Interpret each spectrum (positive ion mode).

spec = Spectrum(id="S1", precursor=386.2902, precursorCharge="1+", mz_array=[55.055, 60.082, 67.055, 69.071, 81.071, 83.086, 85.029, 95.086, 97.102, 109.102, 123.117, 144.102, 145.050, 165.164, 183.175, 327.217, 386.290], intensity_array=[4, 17, 11, 4, 17, 21, 18, 59, 6, 52, 9, 5, 3, 17, 21, 4, 100], assignment=["C4H7+", "C3H10N+", "C5H7+", "C5H9+", "C6H9+", "C6H11+", "C4H5O2+", "C7H11+", "C7H13+", "C8H13+", "C9H15+", "C7H14NO2+", "C6H9O4+", "C12H21+", "C12H23O+", "C18H31O5+", "precursor"])
C21H40NO5+; most likely C21H39NO5 as [M+H]+. No structure assigned. (p = 0.83). Observed at 260 s.

spec = Spectrum(id="S2", precursor=797.4680, precursorCharge="1+", mz_array=[85.029, 91.040, 95.086, 107.086, 109.102, 121.102, 127.039, 133.101, 135.117, 141.018, 145.050, 147.117, 149.133, 159.029, 161.133, 163.060, 163.148, 175.148, 177.164, 189.164, 201.164, 203.180, 215.180, 217.195, 229.195, 247.206, 423.362, 441.373], intensity_array=[28, 23, 39, 19, 33, 19, 16, 19, 18, 100, 20, 18, 21, 21, 18, 25, 24, 21, 25, 26, 17, 46, 20, 23, 17, 16, 70, 42], assignment=["C4H5O2+", "C3H7O3+", "C7H11+", "C8H11+", "C8H13+", "C9H13+", "C6H7O3+", "C10H13+", "C10H15+", "C6H5O4+", "C6H9O4+", "C11H15+", "C11H17+", "C6H7O5+", "C12H17+", "C6H11O5+", "C12H19+", "C13H19+", "C13H21+", "C14H21+", "C15H21+", "C15H23+", "C16H23+", "C16H25+", "C17H25+", "C17H27O+", "C30H47O+", "C30H49O2+"])
[M+H]+ of C42H68O14; a weak lead is Soyasaponin III, CC1(C)CC(O)C2(C)CCC3(C)C(=CCC4C5(C)CCC(OC6OC(C(=O)O)C(O)C(O)C6OC6OC(CO)C(O)C(O)C6O)C(C)(CO)C5CCC43C)C2C1 or something close to it. (p = 0.52). Observed at 263 s.
Candidates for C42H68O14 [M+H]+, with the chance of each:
- Soyasaponin III, CC1(C)CC(O)C2(C)CCC3(C)C(=CCC4C5(C)CCC(OC6OC(C(=O)O)C(O)C(O)C6OC6OC(CO)C(O)C(O)C6O)C(C)(CO)C5CCC43C)C2C1 (0.29)
- other (0.71)

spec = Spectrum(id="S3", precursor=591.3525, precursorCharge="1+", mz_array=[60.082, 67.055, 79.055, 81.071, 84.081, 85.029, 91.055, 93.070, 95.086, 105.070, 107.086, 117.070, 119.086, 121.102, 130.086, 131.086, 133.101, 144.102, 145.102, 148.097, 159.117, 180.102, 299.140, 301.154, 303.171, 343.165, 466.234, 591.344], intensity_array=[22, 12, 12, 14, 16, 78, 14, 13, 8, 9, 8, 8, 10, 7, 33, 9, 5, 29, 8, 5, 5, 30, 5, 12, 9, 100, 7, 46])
Small ions: 148.097 C6H14NO3+, 145.102 C11H13+, 144.102 C7H14NO2+, 133.101 C10H13+, 131.086 C10H11+, 130.086 C6H12NO2+, 121.102 C9H13+, 119.086 C9H11+, 117.070 C9H9+, 107.086 C8H11+, 105.070 C8H9+, 95.086 C7H11+, 93.070 C7H9+, 91.055 C7H7+, 85.029 C4H5O2+, 84.081 C5H10N+, 81.071 C6H9+, 79.055 C6H7+, 67.055 C5H7+. Observed at 258 s.

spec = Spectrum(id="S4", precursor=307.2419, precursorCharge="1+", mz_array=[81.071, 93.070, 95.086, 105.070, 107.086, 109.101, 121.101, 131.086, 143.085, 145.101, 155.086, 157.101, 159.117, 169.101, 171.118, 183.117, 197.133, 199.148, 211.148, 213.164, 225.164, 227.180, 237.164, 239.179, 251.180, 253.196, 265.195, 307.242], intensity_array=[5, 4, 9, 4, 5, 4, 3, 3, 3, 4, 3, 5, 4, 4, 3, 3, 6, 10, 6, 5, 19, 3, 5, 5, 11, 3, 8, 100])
Precursor loses C3H6 to 265.195, C4H8 to 251.180, C5H8 to 239.179. Candidate ion formulas, none certain: C23H31+ (score 0.89, explains 100%). Assuming C23H31+: assigned ions: 265.195 C20H25+, 253.196 C19H25+, 251.180 C19H23+, 239.179 C18H23+, 237.164 C18H21+, 227.180 C17H23+, 225.164 C17H21+, 213.164 C16H21+, 211.148 C16H19+, 199.148 C15H19+, 197.133 C15H17+, 183.117 C14H15+, 171.118 C13H15+, 169.101 C13H13+, 159.117 C12H15+, 157.101 C12H13+, 155.086 C12H11+, 145.101 C11H13+, 143.085 C11H11+, 131.086 C10H11+, 121.101 C9H13+, 109.101 C8H13+, 107.086 C8H11+, 105.070 C8H9+, 95.086 C7H11+, 93.070 C7H9+, 81.071 C6H9+. Observed at 262 s.

spec = Spectrum(id="S5", precursor=281.2264, precursorCharge="1+", mz_array=[67.055, 69.071, 81.070, 83.086, 94.053, 95.086, 105.070, 107.050, 107.086, 109.102, 119.086, 121.102, 133.065, 133.101, 135.117, 143.086, 147.081, 159.118, 161.133, 169.101, 171.117, 173.133, 197.132, 199.148, 213.164, 225.165, 263.202, 281.226], intensity_array=[4, 6, 12, 6, 5, 10, 5, 6, 7, 7, 4, 4, 16, 5, 4, 4, 10, 6, 5, 4, 9, 5, 4, 9, 4, 6, 4, 100], assignment=["C5H7+", "C5H9+", "C6H9+", "C6H11+", "", "C7H11+", "C8H9+", "", "C8H11+", "C8H13+", "C9H11+", "C9H13+", "", "C10H13+", "C10H15+", "C11H11+", "", "C12H15+", "C12H17+", "C13H13+", "C13H15+", "C13H17+", "C15H17+", "C15H19+", "C16H21+", "C17H21+", "", "precursor"])
Best ion formula, uncertain: C21H29+. (p = 0.52). Observed at 263 s.

spec = Spectrum(id="S6", precursor=366.2643, precursorCharge="1+", mz_array=[60.082, 67.055, 81.070, 85.029, 93.070, 95.086, 103.039, 107.086, 109.102, 121.101, 131.086, 145.101, 157.050, 163.149, 187.148, 366.264], intensity_array=[24, 8, 7, 98, 5, 8, 12, 8, 6, 9, 7, 39, 7, 11, 19, 100], assignment=["C3H10N+", "C5H7+", "C6H9+", "C4H5O2+", "C7H9+", "C7H11+", "C4H7O3+", "C8H11+", "C8H13+", "C9H13+", "C10H11+", "C11H13+", "C7H9O4+", "C12H19+", "C14H19+", "precursor"])
Probably CAR 14:3, C21H35NO4, as [M+H]+. (p = 0.79). Observed at 253 s.

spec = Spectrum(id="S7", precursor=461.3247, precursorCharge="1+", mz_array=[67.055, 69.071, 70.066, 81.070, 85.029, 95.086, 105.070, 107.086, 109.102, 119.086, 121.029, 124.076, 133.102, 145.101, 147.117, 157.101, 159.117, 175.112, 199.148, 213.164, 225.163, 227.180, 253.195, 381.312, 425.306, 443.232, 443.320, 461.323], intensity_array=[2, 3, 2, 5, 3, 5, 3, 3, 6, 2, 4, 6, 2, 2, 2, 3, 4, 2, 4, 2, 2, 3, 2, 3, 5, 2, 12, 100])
Small ions: 159.117 C12H15+, 157.101 C12H13+, 147.117 C11H15+, 145.101 C11H13+, 133.102 C10H13+, 124.076 C7H10NO+, 119.086 C9H11+, 109.102 C8H13+, 107.086 C8H11+, 105.070 C8H9+, 95.086 C7H11+, 85.029 C4H5O2+, 81.070 C6H9+, 70.066 C4H8N+, 67.055 C5H7+. Observed at 249 s.

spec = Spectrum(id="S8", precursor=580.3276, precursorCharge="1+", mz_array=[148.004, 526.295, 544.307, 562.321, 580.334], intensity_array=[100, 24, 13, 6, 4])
[M+Na]+ of C29H51NO7S; a weak lead is CC(CCCC(C)C1CCC2C3C(O)CC4CC(O)CCC4(C)C3CC(O)C12C)C(=O)NCCS(=O)(=O)O or something close to it. Class: Steroids and steroid derivatives. (p = 0.51). Observed at 245 s.

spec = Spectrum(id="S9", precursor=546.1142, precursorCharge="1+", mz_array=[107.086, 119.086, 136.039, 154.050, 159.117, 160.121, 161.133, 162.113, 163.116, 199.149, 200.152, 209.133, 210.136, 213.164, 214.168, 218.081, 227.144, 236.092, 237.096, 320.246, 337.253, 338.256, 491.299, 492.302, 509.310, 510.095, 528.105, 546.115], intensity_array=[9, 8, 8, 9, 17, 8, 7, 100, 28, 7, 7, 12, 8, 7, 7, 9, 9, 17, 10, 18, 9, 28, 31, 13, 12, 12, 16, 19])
Precursor loses H2O to 528.105, 2 H2O to 510.095. Small ions: 162.113 C7H16NO3+, 161.133 C12H17+, 159.117 C12H15+, 154.050 C7H8NO3+, 119.086 C9H11+, 107.086 C8H11+. Observed at 264 s.

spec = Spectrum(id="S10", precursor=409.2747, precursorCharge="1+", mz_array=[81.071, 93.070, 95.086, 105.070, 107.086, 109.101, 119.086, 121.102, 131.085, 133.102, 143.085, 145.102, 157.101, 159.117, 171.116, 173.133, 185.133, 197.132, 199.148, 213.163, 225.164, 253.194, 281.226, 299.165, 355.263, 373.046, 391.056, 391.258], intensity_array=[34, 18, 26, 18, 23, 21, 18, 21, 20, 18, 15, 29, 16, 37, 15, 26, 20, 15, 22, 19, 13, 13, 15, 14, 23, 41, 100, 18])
Small ions: 173.133 C13H17+, 159.117 C12H15+, 157.101 C12H13+, 145.102 C11H13+, 143.085 C11H11+, 133.102 C10H13+, 131.085 C10H11+, 121.102 C9H13+, 119.086 C9H11+, 109.101 C8H13+, 107.086 C8H11+, 105.070 C8H9+, 95.086 C7H11+, 93.070 C7H9+, 81.071 C6H9+. Observed at 252 s.

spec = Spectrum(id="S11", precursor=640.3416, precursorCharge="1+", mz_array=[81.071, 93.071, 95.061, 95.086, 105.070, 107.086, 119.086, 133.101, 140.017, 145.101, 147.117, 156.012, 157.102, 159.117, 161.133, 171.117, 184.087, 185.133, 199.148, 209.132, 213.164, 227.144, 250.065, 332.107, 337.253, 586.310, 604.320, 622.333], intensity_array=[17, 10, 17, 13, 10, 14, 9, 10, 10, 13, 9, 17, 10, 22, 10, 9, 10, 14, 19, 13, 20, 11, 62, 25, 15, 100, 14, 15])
Precursor loses H2O to 622.333, 2 H2O to 604.320, 3 H2O to 586.310. Small ions: 171.117 C13H15+, 161.133 C12H17+, 159.117 C12H15+, 157.102 C12H13+, 147.117 C11H15+, 145.101 C11H13+, 133.101 C10H13+, 119.086 C9H11+, 107.086 C8H11+, 105.070 C8H9+, 95.086 C7H11+, 95.061 C5H7N2+, 93.071 C7H9+, 81.071 C6H9+. Candidate ion formulas, none certain: C33H44F2N7O4+ (score 0.42, explains 100%); C36H43FN7O3+ (score 0.42, explains 100%); C35H50N3O6S+ (score 0.16, explains 100%). Observed at 264 s.

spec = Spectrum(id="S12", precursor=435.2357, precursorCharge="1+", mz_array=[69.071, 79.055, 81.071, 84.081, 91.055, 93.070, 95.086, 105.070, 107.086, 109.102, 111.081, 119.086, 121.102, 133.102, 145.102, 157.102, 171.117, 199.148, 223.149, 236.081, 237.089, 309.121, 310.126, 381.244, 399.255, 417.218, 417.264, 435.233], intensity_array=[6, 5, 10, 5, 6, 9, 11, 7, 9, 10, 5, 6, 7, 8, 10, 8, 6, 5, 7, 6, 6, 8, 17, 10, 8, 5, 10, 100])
Small ions: 171.117 C13H15+, 157.102 C12H13+, 145.102 C11H13+, 133.102 C10H13+, 121.102 C9H13+, 119.086 C9H11+, 111.081 C7H11O+, 109.102 C8H13+, 107.086 C8H11+, 105.070 C8H9+, 95.086 C7H11+, 93.070 C7H9+, 91.055 C7H7+, 84.081 C5H10N+, 81.071 C6H9+, 79.055 C6H7+, 69.071 C5H9+. Observed at 246 s.

spec = Spectrum(id="S13", precursor=390.2655, precursorCharge="1+", mz_array=[60.082, 67.055, 69.070, 74.097, 79.055, 81.071, 85.029, 91.055, 93.070, 95.050, 95.086, 107.049, 107.086, 109.102, 123.044, 126.023, 131.086, 145.101, 149.060, 162.112, 163.076, 168.138, 183.118, 187.149, 250.216, 372.141, 372.254, 390.264], intensity_array=[13, 13, 11, 10, 8, 16, 61, 9, 8, 15, 14, 8, 11, 11, 42, 8, 8, 8, 12, 22, 17, 25, 9, 8, 8, 9, 31, 100], assignment=["C3H10N+", "C5H7+", "C5H9+", "C4H12N+", "C6H7+", "C6H9+", "C4H5O2+", "C7H7+", "C7H9+", "C6H7O+", "C7H11+", "C7H7O+", "C8H11+", "C8H13+", "C7H7O2+", "", "C10H11+", "C11H13+", "C9H9O2+", "C7H16NO3+", "C10H11O2+", "C10H18NO+", "C14H15+", "C14H19+", "", "", "C23H34NO3+", "precursor"])
Best ion formula, uncertain: C23H36NO4+. A better scan would help confirm this. (p = 0.69). Observed at 260 s.

spec = Spectrum(id="S14", precursor=492.3104, precursorCharge="1+", mz_array=[81.071, 93.070, 95.086, 105.070, 107.086, 109.102, 119.086, 121.101, 133.101, 135.117, 136.039, 145.101, 147.117, 149.133, 154.050, 159.117, 161.133, 173.133, 175.148, 177.128, 201.164, 211.148, 215.180, 218.081, 236.092, 321.258, 339.268, 492.311], intensity_array=[32, 25, 31, 23, 41, 24, 27, 34, 31, 43, 27, 18, 36, 34, 25, 29, 39, 17, 32, 24, 47, 19, 44, 29, 66, 43, 70, 100], assignment=["C6H9+", "C7H9+", "C7H11+", "C8H9+", "C8H11+", "C8H13+", "C9H11+", "C9H13+", "C10H13+", "C10H15+", "C7H6NO2+", "C11H13+", "C11H15+", "C11H17+", "C7H8NO3+", "C12H15+", "C12H17+", "C13H17+", "C13H19+", "C12H17O+", "C15H21+", "C16H19+", "C16H23+", "C12H12NO3+", "C12H14NO4+", "C24H33+", "C24H35O+", "precursor"])
C31H42NO4+; most likely C31H45NO6 as [M+H-2H2O]+. No structure assigned. Class: Steroids and steroid derivatives. (p = 0.86). Observed at 265 s.
Candidates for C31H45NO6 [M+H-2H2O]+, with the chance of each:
- CC(CCC(=O)Nc1ccc(O)c(C(=O)O)c1)C1CCC2C3CCC4CC(O)CCC4(C)C3CC(O)C12C (in silico) (0.12)
- CC(CCC(=O)Nc1ccc(O)c(C(=O)O)c1)C1CCC2C3C(O)CC4CC(O)CCC4(C)C3CCC12C (0.05)
- other (0.83)

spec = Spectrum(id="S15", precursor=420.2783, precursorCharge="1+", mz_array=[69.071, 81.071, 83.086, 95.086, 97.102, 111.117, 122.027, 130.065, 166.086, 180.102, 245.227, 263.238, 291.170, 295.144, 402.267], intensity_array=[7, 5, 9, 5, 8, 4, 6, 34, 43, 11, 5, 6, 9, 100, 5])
C21H42NO5S+; most likely C21H41NO5S as [M+H]+. No structure assigned. Observed at 247 s.

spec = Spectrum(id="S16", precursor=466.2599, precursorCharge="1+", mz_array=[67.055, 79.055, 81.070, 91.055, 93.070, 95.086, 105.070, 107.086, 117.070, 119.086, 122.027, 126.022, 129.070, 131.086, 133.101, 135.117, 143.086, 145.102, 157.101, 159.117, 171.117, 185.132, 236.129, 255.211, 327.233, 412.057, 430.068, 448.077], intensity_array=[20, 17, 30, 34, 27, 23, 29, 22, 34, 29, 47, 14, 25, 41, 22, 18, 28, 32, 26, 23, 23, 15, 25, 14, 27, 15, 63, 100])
Small ions: 171.117 C13H15+, 159.117 C12H15+, 157.101 C12H13+, 145.102 C11H13+, 143.086 C11H11+, 135.117 C10H15+, 133.101 C10H13+, 131.086 C10H11+, 129.070 C10H9+, 119.086 C9H11+, 117.070 C9H9+, 107.086 C8H11+, 105.070 C8H9+, 95.086 C7H11+, 93.070 C7H9+, 91.055 C7H7+, 81.070 C6H9+, 79.055 C6H7+, 67.055 C5H7+. Observed at 243 s.

spec = Spectrum(id="S17", precursor=288.1597, precursorCharge="1+", mz_array=[84.081, 86.097, 112.075, 137.060, 146.951, 146.963, 152.107, 163.113, 164.014, 169.065, 169.101, 187.076, 203.071, 215.070, 268.810, 273.118, 288.160], intensity_array=[6, 11, 6, 23, 5, 5, 6, 5, 6, 6, 5, 6, 100, 16, 7, 5, 59], assignment=["C5H10N+", "C5H12N+", "C6H10NO+", "C8H9O2+", "", "", "C9H14NO+", "C11H15O+", "", "C12H9O+", "C13H13+", "C12H11O2+", "C12H11O3+", "C13H11O3+", "", "", "precursor"])
[M+H]+ of C17H21NO3; best candidate, uncertain: Feruperin, COc1cc(C=CC=CC(=O)N2CCCCC2)ccc1O. (p = 0.60). Observed at 246 s.
Candidates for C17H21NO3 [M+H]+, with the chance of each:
- Feruperin, COc1cc(C=CC=CC(=O)N2CCCCC2)ccc1O (0.60)
- other (0.40)

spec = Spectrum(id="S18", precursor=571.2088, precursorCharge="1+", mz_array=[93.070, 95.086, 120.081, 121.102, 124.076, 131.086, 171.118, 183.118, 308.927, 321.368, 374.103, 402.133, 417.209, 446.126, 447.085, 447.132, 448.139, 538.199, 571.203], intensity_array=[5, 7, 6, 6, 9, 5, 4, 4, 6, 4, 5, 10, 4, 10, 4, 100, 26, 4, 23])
Small ions: 124.076 C7H10NO+, 121.102 C9H13+, 120.081 C8H10N+, 95.086 C7H11+, 93.070 C7H9+. Observed at 256 s.

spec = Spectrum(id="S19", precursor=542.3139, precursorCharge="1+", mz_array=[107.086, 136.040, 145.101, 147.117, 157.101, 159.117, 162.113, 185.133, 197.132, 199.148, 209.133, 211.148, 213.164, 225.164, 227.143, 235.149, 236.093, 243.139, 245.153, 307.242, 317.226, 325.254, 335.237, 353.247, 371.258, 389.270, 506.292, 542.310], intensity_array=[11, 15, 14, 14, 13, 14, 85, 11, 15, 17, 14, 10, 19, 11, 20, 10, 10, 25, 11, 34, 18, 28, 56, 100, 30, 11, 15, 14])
Precursor loses 2 H2O to 506.292. Small ions: 162.113 C7H16NO3+, 159.117 C12H15+, 157.101 C12H13+, 147.117 C11H15+, 145.101 C11H13+, 107.086 C8H11+. Observed at 254 s.

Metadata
Organism or sample type: Homo sapiens
Acquired on: Q Exactive
Time: visit T3
Method: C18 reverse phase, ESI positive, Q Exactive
Material: feces
Treatment: anti-inflammatory diet
Clinical group: rheumatoid arthritis
Extract: methanol-water (1:1)
Project: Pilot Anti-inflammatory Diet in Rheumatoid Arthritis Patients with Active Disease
Tags: rheumatoid arthritis, diet
